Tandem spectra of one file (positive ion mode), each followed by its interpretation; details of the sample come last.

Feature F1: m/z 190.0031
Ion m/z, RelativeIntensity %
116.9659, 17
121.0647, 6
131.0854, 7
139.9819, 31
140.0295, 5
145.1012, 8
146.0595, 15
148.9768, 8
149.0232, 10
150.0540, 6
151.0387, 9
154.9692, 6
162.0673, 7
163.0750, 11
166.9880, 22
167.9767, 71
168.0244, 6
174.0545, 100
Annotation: Reads as inorganic or metal-containing ion. tR 41 s.

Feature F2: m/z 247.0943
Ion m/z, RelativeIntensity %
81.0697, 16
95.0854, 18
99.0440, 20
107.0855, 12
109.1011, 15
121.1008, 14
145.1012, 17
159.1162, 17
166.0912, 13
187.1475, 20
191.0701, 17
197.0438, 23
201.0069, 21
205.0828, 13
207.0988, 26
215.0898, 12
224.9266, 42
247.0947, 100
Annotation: Best ion formula, uncertain: C12H16NaO4+. This ion alone may not settle the call. tR 42 s.
Fragment ions: m/z 81.0697 C6H9+; m/z 95.0854 C7H11+; m/z 99.0440 C5H7O2+; m/z 107.0855 C8H11+; m/z 109.1011 C8H13+; m/z 121.1008 C9H13+; m/z 145.1012 C11H13+; m/z 191.0701 C11H11O3+ loss of CH5NaO; m/z 205.0828 C10H14NaO3+ loss of C2H2O; m/z 247.0947 C12H16NaO4+ (precursor)

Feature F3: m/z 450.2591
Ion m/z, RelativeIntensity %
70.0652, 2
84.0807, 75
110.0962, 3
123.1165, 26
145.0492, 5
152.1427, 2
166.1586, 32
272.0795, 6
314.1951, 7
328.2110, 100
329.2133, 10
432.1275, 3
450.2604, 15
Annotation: Fragments with one fitting formula: 166.1586 C11H20N+, 145.0492 C6H9O4+, 123.1165 C9H15+, 84.0807 C5H10N+. Often a marker: 84.0807 (lysine or pipecolate immonium); isomers are possible. Ranked ion formulas (unconfirmed): C23H36N3O6+ (72% of fragment height). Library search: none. tR 43 s.

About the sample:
Instrument: Q Exactive
Run type: blank
Method: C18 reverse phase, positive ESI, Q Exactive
Project: Chemical and Genetic Fungal Diversity
